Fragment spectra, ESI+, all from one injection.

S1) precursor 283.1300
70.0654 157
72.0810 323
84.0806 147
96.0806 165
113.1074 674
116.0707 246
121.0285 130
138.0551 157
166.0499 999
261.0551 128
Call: Small ions: 138.0551 C7H8NO2+, 116.0707 C5H10NO2+, 113.1074 C6H13N2+, 96.0806 C6H10N+, 84.0806 C5H10N+, 72.0810 C4H10N+, 70.0654 C4H8N+. Often a marker: 70.0654 (proline immonium); isomers are possible. Formula: undetermined. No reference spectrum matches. Elutes at 66 s.

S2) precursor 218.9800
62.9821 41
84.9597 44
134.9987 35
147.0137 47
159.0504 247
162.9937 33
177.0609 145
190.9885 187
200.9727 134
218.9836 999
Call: Formula: undetermined. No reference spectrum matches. Elutes at 14 s.

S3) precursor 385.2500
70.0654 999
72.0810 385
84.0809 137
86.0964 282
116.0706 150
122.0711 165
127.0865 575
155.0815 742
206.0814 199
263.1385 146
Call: Small ions: 155.0815 C7H11N2O2+, 127.0865 C6H11N2O+, 122.0711 C6H8N3+, 116.0706 C5H10NO2+, 86.0964 C5H12N+, 84.0809 C5H10N+, 72.0810 C4H10N+, 70.0654 C4H8N+. Often a marker: 86.0964 (leucine or isoleucine immonium), 70.0654 (proline immonium); isomers are possible. Formula: undetermined. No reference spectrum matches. Elutes at 152 s.

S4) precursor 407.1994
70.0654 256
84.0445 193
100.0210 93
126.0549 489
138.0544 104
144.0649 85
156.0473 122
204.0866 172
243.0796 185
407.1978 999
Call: Small ions: 144.0649 C6H10NO3+, 126.0549 C6H8NO2+, 84.0445 C4H6NO+, 70.0654 C4H8N+. Often a marker: 84.0445 (glutamate or glutamine fragment), 70.0654 (proline immonium); isomers are possible. Formula: undetermined. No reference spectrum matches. Elutes at 153 s.

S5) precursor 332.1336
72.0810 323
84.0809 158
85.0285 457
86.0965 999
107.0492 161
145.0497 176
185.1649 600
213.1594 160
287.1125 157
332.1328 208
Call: Tentative composition C14H22NO8+. Confidence 0.68. Elutes at 41 s.
Peak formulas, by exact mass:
  332.1328: precursor
  287.1125: C13H19O7+ (loss of CH3NO)
  145.0497: C6H9O4+
  107.0492: C7H7O+
  85.0285: C4H5O2+

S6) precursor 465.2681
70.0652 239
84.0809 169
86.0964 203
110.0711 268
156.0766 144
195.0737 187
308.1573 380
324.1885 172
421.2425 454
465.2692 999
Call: Tentative composition C23H37N4O6+. This scan alone may not settle the call. Confidence 0.57. Elutes at 173 s.
Peak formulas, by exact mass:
  465.2692: precursor
  421.2425: C21H33N4O5+ (loss of C2H4O)
  156.0766: C6H10N3O2+
  110.0711: C5H8N3+
  86.0964: C5H12N+
  84.0809: C5H10N+
  70.0652: C4H8N+
Possible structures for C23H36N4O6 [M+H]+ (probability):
  CC(C)CC(NC(=O)C(N)C(C)C)C(=O)NC(Cc1ccccc1)C(=O)NC(CO)C(=O)O (in silico) (0.07)
  CCC(C)C(NC(=O)C(N)C(C)C)C(=O)NC(Cc1ccccc1)C(=O)NC(CO)C(=O)O (in silico) (0.03)
  not listed (0.90)

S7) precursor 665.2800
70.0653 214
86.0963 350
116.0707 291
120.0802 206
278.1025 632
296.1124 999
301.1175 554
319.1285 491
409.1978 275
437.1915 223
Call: C34H41N4O10+; most likely C34H40N4O10 as [M+H]+. No structure assigned. This scan alone may not settle the call. Confidence 0.74. Elutes at 208 s.
Peak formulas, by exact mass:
  409.1978: C20H29N2O7+
  319.1285: C16H19N2O5+
  301.1175: C16H17N2O4+
  296.1124: C14H18NO6+
  278.1025: C14H16NO5+
  120.0802: C8H10N+
  116.0707: C5H10NO2+
  86.0963: C5H12N+
  70.0653: C4H8N+

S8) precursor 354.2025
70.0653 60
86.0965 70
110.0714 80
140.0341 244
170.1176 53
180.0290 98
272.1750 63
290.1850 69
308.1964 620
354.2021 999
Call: Neutral losses: CH2O2 to 308.1964. Tentative formulas, best first: C17H28N3O5+, score 0.66. Top candidate: [M+H]+ of C17H27N3O5. If C17H28N3O5+: fragments: 308.1964 C16H26N3O3+, 290.1850 C16H24N3O2+, 272.1750 C16H22N3O+, 180.0290 C8H6NO4+, 170.1176 C9H16NO2+, 140.0341 C6H6NO3+, 110.0714 C5H8N3+, 86.0965 C5H12N+, 70.0653 C4H8N+. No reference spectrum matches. Elutes at 139 s.

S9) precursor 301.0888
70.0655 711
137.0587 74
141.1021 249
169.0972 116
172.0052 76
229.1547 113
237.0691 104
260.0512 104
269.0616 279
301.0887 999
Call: Small ions: 169.0972 C8H13N2O2+, 70.0655 C4H8N+. Often a marker: 70.0655 (proline immonium); isomers are possible. Formula: undetermined. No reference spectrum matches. Elutes at 88 s.

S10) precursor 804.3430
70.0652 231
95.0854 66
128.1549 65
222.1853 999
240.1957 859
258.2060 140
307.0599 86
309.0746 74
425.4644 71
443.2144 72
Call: Small ions: 95.0854 C7H11+, 70.0652 C4H8N+. Often a marker: 70.0652 (proline immonium); isomers are possible. Formula: undetermined. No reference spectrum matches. Elutes at 187 s.

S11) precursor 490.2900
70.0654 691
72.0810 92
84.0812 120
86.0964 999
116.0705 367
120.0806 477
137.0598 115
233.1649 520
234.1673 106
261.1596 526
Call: Tentative formulas, best first: C26H40N3O6+, score 0.50. Top candidate: [M+H]+ of C26H39N3O6. If C26H40N3O6+: fragments: 261.1596 C15H21N2O2+, 233.1649 C14H21N2O+, 137.0598 C8H9O2+, 120.0806 C8H10N+, 116.0705 C5H10NO2+, 86.0964 C5H12N+, 84.0812 C5H10N+, 72.0810 C4H10N+, 70.0654 C4H8N+. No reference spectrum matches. Elutes at 204 s.

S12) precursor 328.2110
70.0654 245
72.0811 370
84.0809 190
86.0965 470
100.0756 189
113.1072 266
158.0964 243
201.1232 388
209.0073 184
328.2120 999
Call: Tentative composition C17H30NO5+. Confidence 0.66. Elutes at 169 s.
Peak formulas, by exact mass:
  328.2120: precursor
  158.0964: C11H12N+
  100.0756: C5H10NO+
  86.0965: C5H12N+
  84.0809: C5H10N+
  72.0811: C4H10N+
  70.0654: C4H8N+

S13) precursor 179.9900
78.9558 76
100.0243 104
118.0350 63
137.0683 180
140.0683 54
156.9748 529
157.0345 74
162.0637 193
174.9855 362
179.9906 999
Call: Likely inorganic or metal-containing ion. Confidence 0.80. Elutes at 14 s.

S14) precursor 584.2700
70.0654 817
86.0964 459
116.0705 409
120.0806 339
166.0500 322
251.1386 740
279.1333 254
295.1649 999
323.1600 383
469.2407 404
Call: C27H39N5NaO8+; most likely C27H39N5O8 as [M+Na]+. No structure assigned. Class: Polypeptides. Another ion of the same compound would help confirm this. Confidence 0.89. Elutes at 179 s.
Peak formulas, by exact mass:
  469.2407: C23H34N4NaO5+
  323.1600: C16H23N2O5+
  295.1649: C15H23N2O4+
  279.1333: C14H19N2O4+
  251.1386: C13H19N2O3+
  166.0500: C8H8NO3+
  120.0806: C8H10N+
  116.0705: C5H10NO2+
  86.0964: C5H12N+
  70.0654: C4H8N+

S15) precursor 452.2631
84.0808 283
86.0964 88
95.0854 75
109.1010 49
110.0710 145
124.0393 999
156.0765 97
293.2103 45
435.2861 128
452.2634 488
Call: Small ions: 156.0765 C6H10N3O2+, 124.0393 C6H6NO2+, 110.0710 C5H8N3+, 95.0854 C7H11+, 86.0964 C5H12N+, 84.0808 C5H10N+. Often a marker: 84.0808 (lysine or pipecolate immonium); isomers are possible. Formula: undetermined. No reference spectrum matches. Elutes at 218 s.

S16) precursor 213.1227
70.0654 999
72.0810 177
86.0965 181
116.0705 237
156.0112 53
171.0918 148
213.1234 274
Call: Tentatively Pro-Pro, O=C(O)C1CCCN1C(=O)C1CCCN1 or a related isomer (C10H16N2O3, [M+H]+). Class: Carboxylic acids and derivatives. Confidence 0.57. Elutes at 56 s.
Peak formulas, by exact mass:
  213.1234: precursor
  116.0705: C5H10NO2+ (loss of C5H7NO)
  86.0965: C5H12N+
  72.0810: C4H10N+
  70.0654: C4H8N+
Possible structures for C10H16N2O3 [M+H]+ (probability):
  Pro-Pro, O=C(O)C1CCCN1C(=O)C1CCCN1 (0.57)
  not listed (0.43)

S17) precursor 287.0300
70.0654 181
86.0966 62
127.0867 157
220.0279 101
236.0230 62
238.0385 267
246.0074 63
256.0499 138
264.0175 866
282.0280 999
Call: Small ions: 86.0966 C5H12N+, 70.0654 C4H8N+. Often a marker: 70.0654 (proline immonium); isomers are possible. Formula: undetermined. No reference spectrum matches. Elutes at 100 s.

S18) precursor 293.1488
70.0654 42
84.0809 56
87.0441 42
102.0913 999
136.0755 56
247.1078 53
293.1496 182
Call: Tentative composition C15H21N2O4+. This spectrum alone may not be enough to confirm it. Confidence 0.51. Elutes at 29 s.
Peak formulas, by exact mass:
  293.1496: precursor
  247.1078: C13H15N2O3+ (loss of C2H6O)
  136.0755: C8H10NO+
  102.0913: C5H12NO+
  87.0441: C4H7O2+
  84.0809: C5H10N+
  70.0654: C4H8N+

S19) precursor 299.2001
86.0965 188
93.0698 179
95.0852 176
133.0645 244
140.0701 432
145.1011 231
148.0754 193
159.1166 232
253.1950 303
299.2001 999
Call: Neutral losses: CH2O2 to 253.1950. Small ions: 159.1166 C12H15+, 145.1011 C11H13+, 95.0852 C7H11+, 93.0698 C7H9+, 86.0965 C5H12N+. Often a marker: 86.0965 (leucine or isoleucine immonium); isomers are possible. Formula: undetermined. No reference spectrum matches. Elutes at 219 s.

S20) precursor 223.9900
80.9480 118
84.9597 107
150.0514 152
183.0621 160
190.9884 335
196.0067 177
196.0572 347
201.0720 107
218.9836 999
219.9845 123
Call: Formula: undetermined. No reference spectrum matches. Elutes at 14 s.

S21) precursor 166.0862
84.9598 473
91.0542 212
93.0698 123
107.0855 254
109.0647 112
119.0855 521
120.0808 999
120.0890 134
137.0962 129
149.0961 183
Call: The ion is C9H12NO2+. Possibly formed in the source. Elutes at 163 s.

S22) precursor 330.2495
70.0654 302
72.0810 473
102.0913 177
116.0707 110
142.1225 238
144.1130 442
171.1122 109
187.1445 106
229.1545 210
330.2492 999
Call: Tentative composition C15H32N5O3+. Class: Carboxylic acids and derivatives. Confidence 0.75. Elutes at 97 s.
Peak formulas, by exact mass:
  330.2492: precursor
  229.1545: C11H21N2O3+
  187.1445: C9H19N2O2+
  171.1122: C8H15N2O2+
  144.1130: C6H14N3O+
  142.1225: C8H16NO+
  116.0707: C5H10NO2+
  102.0913: C5H12NO+
  72.0810: C4H10N+
  70.0654: C4H8N+

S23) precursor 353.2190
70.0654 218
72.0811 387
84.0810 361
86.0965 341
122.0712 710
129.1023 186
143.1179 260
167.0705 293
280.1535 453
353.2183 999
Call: Small ions: 143.1179 C7H15N2O+, 129.1023 C6H13N2O+, 122.0712 C6H8N3+, 86.0965 C5H12N+, 84.0810 C5H10N+, 72.0811 C4H10N+, 70.0654 C4H8N+. Often a marker: 86.0965 (leucine or isoleucine immonium), 84.0810 (lysine or pipecolate immonium), 70.0654 (proline immonium); isomers are possible. Formula: undetermined. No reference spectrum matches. Elutes at 134 s.

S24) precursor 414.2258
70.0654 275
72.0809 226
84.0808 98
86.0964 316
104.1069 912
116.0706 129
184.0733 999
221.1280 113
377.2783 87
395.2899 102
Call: Tentative formulas, best first: C17H37NO8P+, score 0.54. Top candidate: [M+H]+ of C17H36NO8P. If C17H37NO8P+: main product ions: 184.0733 C5H15NO4P+, 116.0706 C5H10NO2+, 104.1069 C5H14NO+, 86.0964 C5H12N+, 84.0808 C5H10N+, 72.0809 C4H10N+, 70.0654 C4H8N+. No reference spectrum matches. Elutes at 164 s.

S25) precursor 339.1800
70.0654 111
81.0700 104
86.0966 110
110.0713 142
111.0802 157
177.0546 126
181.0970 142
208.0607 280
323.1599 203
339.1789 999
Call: Small ions: 110.0713 C5H8N3+, 86.0966 C5H12N+, 81.0700 C6H9+, 70.0654 C4H8N+. Often a marker: 110.0713 (histidine immonium), 86.0966 (leucine or isoleucine immonium), 70.0654 (proline immonium); isomers are possible. Formula: undetermined. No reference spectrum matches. Elutes at 186 s.

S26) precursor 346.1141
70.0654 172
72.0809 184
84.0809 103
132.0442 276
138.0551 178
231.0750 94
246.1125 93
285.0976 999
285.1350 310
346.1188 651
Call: Small ions: 138.0551 C7H8NO2+, 84.0809 C5H10N+, 72.0809 C4H10N+, 70.0654 C4H8N+. Often a marker: 70.0654 (proline immonium); isomers are possible. Formula: undetermined. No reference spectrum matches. Elutes at 65 s.

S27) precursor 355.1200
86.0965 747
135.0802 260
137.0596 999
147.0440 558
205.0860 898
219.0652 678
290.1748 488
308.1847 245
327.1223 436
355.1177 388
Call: Small ions: 135.0802 C9H11O+, 86.0965 C5H12N+. Often a marker: 86.0965 (leucine or isoleucine immonium); isomers are possible. Formula: undetermined. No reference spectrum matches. Elutes at 211 s.

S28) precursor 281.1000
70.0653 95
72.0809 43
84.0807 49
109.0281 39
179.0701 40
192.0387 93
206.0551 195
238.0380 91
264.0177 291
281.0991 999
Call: Small ions: 84.0807 C5H10N+, 72.0809 C4H10N+, 70.0653 C4H8N+. Often a marker: 84.0807 (lysine or pipecolate immonium), 70.0653 (proline immonium); isomers are possible. Formula: undetermined. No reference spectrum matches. Elutes at 118 s.

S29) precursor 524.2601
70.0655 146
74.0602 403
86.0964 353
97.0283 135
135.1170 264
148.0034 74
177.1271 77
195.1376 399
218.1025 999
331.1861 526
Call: Small ions: 135.1170 C10H15+, 97.0283 C5H5O2+, 86.0964 C5H12N+, 74.0602 C3H8NO+, 70.0655 C4H8N+. Often a marker: 86.0964 (leucine or isoleucine immonium); isomers are possible. Tentative formulas, best first: C25H38N3O9+, score 0.10. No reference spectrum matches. Elutes at 202 s.

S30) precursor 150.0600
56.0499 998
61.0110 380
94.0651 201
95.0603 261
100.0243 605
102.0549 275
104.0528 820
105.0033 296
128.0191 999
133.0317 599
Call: Neutral losses: C2H7N to 105.0033. Small ions: 102.0549 C4H8NO2+, 56.0499 C3H6N+. Formula: undetermined. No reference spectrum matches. Elutes at 20 s.

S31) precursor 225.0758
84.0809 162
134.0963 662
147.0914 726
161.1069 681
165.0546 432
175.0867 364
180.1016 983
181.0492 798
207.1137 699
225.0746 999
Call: Neutral losses: C2H4O2 to 165.0546. Small ions: 147.0914 C9H11N2+. Formula: undetermined. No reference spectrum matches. Elutes at 77 s.

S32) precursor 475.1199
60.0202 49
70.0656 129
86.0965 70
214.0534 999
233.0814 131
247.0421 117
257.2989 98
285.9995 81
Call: Small ions: 86.0965 C5H12N+, 70.0656 C4H8N+. Formula: undetermined. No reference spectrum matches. Elutes at 109 s.

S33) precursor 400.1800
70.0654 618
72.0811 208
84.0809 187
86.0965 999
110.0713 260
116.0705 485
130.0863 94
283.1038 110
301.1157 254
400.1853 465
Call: Small ions: 130.0863 C6H12NO2+, 116.0705 C5H10NO2+, 110.0713 C5H8N3+, 86.0965 C5H12N+, 84.0809 C5H10N+, 72.0811 C4H10N+, 70.0654 C4H8N+. Often a marker: 110.0713 (histidine immonium), 86.0965 (leucine or isoleucine immonium), 84.0809 (lysine or pipecolate immonium); isomers are possible. Formula: undetermined. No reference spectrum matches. Elutes at 132 s.

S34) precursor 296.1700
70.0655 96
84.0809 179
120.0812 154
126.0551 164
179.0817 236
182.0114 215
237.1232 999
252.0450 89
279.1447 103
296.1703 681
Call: Neutral losses: NH3 to 279.1447. Small ions: 120.0812 C8H10N+, 84.0809 C5H10N+, 70.0655 C4H8N+. Often a marker: 120.0812 (phenylalanine immonium), 84.0809 (lysine or pipecolate immonium); isomers are possible. Formula: undetermined. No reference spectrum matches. Elutes at 101 s.

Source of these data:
Source: Homo sapiens
MS platform: Q Exactive
Preparation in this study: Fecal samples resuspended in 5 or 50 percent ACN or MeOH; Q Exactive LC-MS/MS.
Sample metadata: material: feces; extract: 5% acetonitrile
Title: Fecal characterization test dataset
Repository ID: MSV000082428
